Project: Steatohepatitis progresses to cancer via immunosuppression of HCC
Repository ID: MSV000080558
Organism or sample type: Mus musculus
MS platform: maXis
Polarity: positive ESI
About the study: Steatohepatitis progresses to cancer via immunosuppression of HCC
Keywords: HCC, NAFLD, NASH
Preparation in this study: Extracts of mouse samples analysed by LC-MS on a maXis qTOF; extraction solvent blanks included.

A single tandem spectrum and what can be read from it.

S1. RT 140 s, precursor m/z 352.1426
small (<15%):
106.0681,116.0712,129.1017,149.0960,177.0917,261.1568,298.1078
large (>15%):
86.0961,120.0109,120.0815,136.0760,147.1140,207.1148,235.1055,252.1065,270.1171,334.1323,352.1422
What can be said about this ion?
Neutral losses: H2O to 334.1323. Ion formula probably C14H26NO7S+. This scan alone may not settle the call. Confidence 0.78.
